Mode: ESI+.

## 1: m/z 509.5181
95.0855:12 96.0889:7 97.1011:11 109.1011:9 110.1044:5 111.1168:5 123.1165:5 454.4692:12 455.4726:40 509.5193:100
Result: By mass alone: 123.1165 C9H15+, 111.1168 C8H15+, 109.1011 C8H13+, 97.1011 C7H13+, 95.0855 C7H11+. Formula: undetermined. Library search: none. Elutes at 65.8 min.

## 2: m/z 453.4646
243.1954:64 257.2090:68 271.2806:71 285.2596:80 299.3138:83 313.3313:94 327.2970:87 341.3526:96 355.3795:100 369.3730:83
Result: Best ion formula, uncertain: C30H61O2+. Much of the strong signal is not assigned to this ion. Elutes at 65.8 min.

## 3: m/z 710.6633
227.1997:48[C14H27O2+] 255.2310:39[C16H31O2+] 264.2682:100[C18H34N+] 283.2622:39[C18H35O2+] 311.2941:38[C20H39O2+] 496.2699:39 497.2743:43 552.3315:42 553.3339:63 609.3939:30
Result: Best ion formula, uncertain: C44H88NO5+. Elutes at 65.4 min.

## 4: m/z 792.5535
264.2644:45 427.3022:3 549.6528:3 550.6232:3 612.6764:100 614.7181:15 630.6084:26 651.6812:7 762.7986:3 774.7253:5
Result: Composition C45H79NO8P+; not identified further. This scan alone may not settle the call. Much of the strong signal is not assigned to this ion. Elutes at 67.9 min.

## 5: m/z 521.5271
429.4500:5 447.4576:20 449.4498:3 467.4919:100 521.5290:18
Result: Reads as inorganic or metal-containing ion. This scan alone may not settle the call. Elutes at 66.7 min.

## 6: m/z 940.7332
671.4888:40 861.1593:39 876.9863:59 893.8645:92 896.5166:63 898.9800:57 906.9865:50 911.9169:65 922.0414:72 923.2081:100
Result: Best ion formula, uncertain: C61H98NO6+. Elutes at 68.1 min.

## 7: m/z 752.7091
95.0854:61[C7H11+] 97.1011:39[C7H13+] 109.1009:37[C8H13+] 269.2463:60[C17H33O2+] 294.3144:32[C20H40N+] 297.2780:68[C19H37O2+] 325.3093:50[C21H41O2+] 361.2726:92[C23H37O3+] 389.3040:100[C25H41O3+] 392.2912:36
Result: Best ion formula, uncertain: C47H94NO5+. This scan alone may not settle the call. Elutes at 67.4 min.

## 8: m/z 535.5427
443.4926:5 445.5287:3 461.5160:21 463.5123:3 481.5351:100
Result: Reads as inorganic or metal-containing ion. Elutes at 67.5 min.

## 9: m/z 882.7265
95.0854:10[C7H11+] 107.0847:4[C8H11+] 109.1014:7[C8H13+] 121.1010:5[C9H13+] 147.1165:4[C11H15+] 149.1330:8[C11H17+] 197.0805:100[C10H13O4+ (*Cc1c(C)c(O)c(OC)c(OC)c1O)] 341.2714:5 423.4201:8[C28H55O2+] 864.8542:5
Result: [M+NH4]+ of C59H92O4, probably Ubiquinol, COc1c(O)c(C)c(CC=C(C)CCC=C(C)CCC=C(C)CCC=C(C)CCC=C(C)CCC=C(C)CCC=C(C)CCC=C(C)CCC=C(C)CCC=C(C)C)c(O)c1OC. Elutes at 67.7 min.
Ranked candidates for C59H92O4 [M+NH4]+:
Ubiquinol, COc1c(O)c(C)c(CC=C(C)CCC=C(C)CCC=C(C)CCC=C(C)CCC=C(C)CCC=C(C)CCC=C(C)CCC=C(C)CCC=C(C)CCC=C(C)C)c(O)c1OC (0.72)
not listed (0.28)

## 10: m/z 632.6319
252.2441:2 264.2165:78 282.2507:8 292.3364:3 368.3555:6 602.6425:18 614.6243:100[C42H80NO+] 615.4217:3
Result: Best ion formula, uncertain: C42H82NO2+. Elutes at 65.6 min.
Ranked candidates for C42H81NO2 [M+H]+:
N-[(E,2S,3R)-3-hydroxyoctadec-4-en-2-yl]tetracos-15-enamide, CCCCCCCCC=CCCCCCCCCCCCCCC(=O)NC(C)C(O)C=CCCCCCCCCCCCCC (0.10)
not listed (0.90)

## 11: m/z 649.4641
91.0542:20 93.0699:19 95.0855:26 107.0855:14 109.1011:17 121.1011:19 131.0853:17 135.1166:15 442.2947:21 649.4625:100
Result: By mass alone: 135.1166 C10H15+, 131.0853 C10H11+, 121.1011 C9H13+, 109.1011 C8H13+, 107.0855 C8H11+, 95.0855 C7H11+, 93.0699 C7H9+, 91.0542 C7H7+. Possible markers: 91.0542 (benzyl or tropylium). Formula: undetermined. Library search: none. Elutes at 65.7 min.

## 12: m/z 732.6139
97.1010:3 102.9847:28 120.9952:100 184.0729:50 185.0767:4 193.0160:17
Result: Ranked ion formulas (unconfirmed): C42H86NO6S+ (score 0.11, explains 94%). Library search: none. Elutes at 65.8 min.

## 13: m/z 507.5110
95.0854:100[C7H11+] 97.1010:69[C7H13+] 109.1009:73[C8H13+] 111.1166:32[C8H15+] 123.1165:38[C9H15+] 125.0958:20[C8H13O+] 135.1163:27[C10H15+] 139.1115:18[C9H15O+] 453.4660:42[C30H61O2+] 507.5138:58[C34H67O2+ (precursor)]
Result: Best ion formula, uncertain: C34H67O2+. Elutes at 67.4 min.

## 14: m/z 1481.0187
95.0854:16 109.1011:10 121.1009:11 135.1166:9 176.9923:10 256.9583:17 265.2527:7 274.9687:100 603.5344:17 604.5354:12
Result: Tentatively the lipid CL 72:4 (C81H150O17P2, [M+Na]+). What was isolated is the M+1 isotope of that ion. Elutes at 68.3 min.

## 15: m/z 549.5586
95.0855:19[C7H11+] 97.1012:16[C7H13+] 109.1011:15[C8H13+] 111.1168:10[C8H15+] 123.1167:10[C9H15+] 135.1167:6[C10H15+] 139.1115:7[C9H15O+] 495.5129:46[C33H67O2+] 496.5160:9 549.5599:100[C37H73O2+ (precursor)]
Result: Best ion formula, uncertain: C37H73O2+. This scan alone may not settle the call. Elutes at 68.3 min.

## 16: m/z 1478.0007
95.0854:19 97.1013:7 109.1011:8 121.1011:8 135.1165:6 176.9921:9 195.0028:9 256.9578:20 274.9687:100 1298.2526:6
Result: By mass alone: 135.1165 C10H15+, 121.1011 C9H13+, 109.1011 C8H13+, 97.1013 C7H13+, 95.0854 C7H11+. Formula: undetermined. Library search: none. Elutes at 66.7 min.

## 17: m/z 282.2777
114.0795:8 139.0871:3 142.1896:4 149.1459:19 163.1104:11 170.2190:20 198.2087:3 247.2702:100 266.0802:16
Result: Best ion formula, uncertain: C18H36NO+. Much of the strong signal is not assigned to this ion. Elutes at 66.0 min.

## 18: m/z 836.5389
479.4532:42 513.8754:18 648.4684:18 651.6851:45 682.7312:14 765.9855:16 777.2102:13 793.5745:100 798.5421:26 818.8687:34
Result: Composition C46H79NO10P+; not identified further. This scan alone may not settle the call. Elutes at 66.1 min.

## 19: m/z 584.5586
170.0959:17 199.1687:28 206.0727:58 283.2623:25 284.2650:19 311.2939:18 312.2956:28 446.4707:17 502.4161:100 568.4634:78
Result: Best ion formula, uncertain: C36H74NO4+. This scan alone may not settle the call. Much of the strong signal is not assigned to this ion. Elutes at 66.6 min.

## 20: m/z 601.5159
95.0855:27[C7H11+] 97.1011:10[C7H13+] 109.1010:19[C8H13+] 121.1010:15[C9H13+] 123.1166:13[C9H15+] 135.1166:15[C10H15+] 149.1322:9[C11H17+] 263.2366:12[C18H31O+] 265.2521:17[C18H33O+] 601.5175:100[C39H69O4+ (precursor)]
Result: C39H69O4+; most likely C39H70O5 as [M+H-H2O]+. No structure assigned. Elutes at 67.1 min.

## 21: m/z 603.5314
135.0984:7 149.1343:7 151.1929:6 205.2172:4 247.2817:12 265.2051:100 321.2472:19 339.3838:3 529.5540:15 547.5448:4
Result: Best ion formula, uncertain: C39H71O4+. Elutes at 67.7 min.

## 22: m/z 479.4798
389.4576:3 405.4348:16 407.4154:4 425.4348:100[C28H57O2+] 426.4299:4
Result: Best ion formula, uncertain: C32H63O2+. This scan alone may not settle the call. Elutes at 67.3 min.

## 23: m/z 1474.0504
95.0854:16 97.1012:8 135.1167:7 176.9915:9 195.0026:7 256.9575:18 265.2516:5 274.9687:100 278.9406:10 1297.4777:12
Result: By mass alone: 135.1167 C10H15+, 97.1012 C7H13+, 95.0854 C7H11+. Formula: undetermined. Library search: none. Elutes at 67.6 min.

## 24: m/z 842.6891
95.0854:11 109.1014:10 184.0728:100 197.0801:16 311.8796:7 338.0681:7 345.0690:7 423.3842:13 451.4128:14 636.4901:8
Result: By mass alone: 109.1014 C8H13+, 95.0854 C7H11+. Formula: undetermined. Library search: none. Elutes at 67.6 min.

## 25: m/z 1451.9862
95.0854:5[C7H11+] 256.9571:13 274.9685:100[C3H10NaO9P2+] 575.4985:15 576.5054:12 577.5056:7 601.5189:9 602.5182:8 603.5236:8 1298.3934:9
Result: C79H146NaO17P2+; most likely C79H146O17P2 as [M+Na]+. No structure assigned. Class: Glycerophospholipids. This scan alone may not settle the call. Elutes at 66.5 min.

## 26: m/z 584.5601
97.1015:2 109.1009:3 117.0908:13[C6H13O2+] 123.1149:2 171.1375:100[C10H19O2+] 185.1532:11[C11H21O2+] 199.1680:2 397.4028:10[C26H53O2+] 437.4343:6[C29H57O2+] 451.4496:59[C30H59O2+]
Result: Tentatively FAHFA 36:0, CCCCCCCCCCCCCCCCCC(=O)OC(CCCCCCCCC)CCCCCCCC(=O)O or a related isomer (C36H70O4, [M+NH4]+). This scan alone may not settle the call. Elutes at 66.9 min.

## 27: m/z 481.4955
95.0855:54[C7H11+] 97.1011:77[C7H13+] 103.0753:100[C5H11O2+] 117.0909:43[C6H13O2+] 121.1011:51[C9H13+] 125.0959:50[C8H13O+] 135.1166:66[C10H15+] 139.1115:59[C9H15O+] 149.1323:57[C11H17+] 481.4973:94[C32H65O2+ (precursor)]
Result: Best ion formula, uncertain: C32H65O2+. Class: Fatty Acyls. Elutes at 67.5 min.

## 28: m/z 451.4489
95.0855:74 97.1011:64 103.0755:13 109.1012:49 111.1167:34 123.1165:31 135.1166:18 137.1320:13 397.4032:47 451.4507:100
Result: Ranked ion formulas (unconfirmed): C30H59O2+ (score 0.89, explains 93%). Assuming C30H59O2+: fragments: 397.4032 C26H53O2+, 137.1320 C10H17+, 135.1166 C10H15+, 123.1165 C9H15+, 111.1167 C8H15+, 109.1012 C8H13+, 103.0755 C5H11O2+, 97.1011 C7H13+, 95.0855 C7H11+. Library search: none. Elutes at 67.1 min.

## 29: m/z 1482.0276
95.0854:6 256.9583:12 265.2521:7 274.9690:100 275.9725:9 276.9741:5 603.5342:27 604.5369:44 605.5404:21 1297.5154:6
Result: Best ion formula, uncertain: C81H150NaO17P2+. What was isolated is the M+2 isotope of that ion. Elutes at 68.0 min.

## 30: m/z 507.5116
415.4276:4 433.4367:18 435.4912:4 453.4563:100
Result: Best ion formula, uncertain: C34H67O2+. This scan alone may not settle the call. Much of the strong signal is not assigned to this ion. Elutes at 65.7 min.

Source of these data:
Organism or sample type: Mus musculus
Instrument: LTQ Orbitrap Velos
Treatment: mock (PBS)
Material: brain cortex
Strain: C57BL/6J
Extract: MPLEx chloroform/methanol, lipid phase
Time: 6 days
Method: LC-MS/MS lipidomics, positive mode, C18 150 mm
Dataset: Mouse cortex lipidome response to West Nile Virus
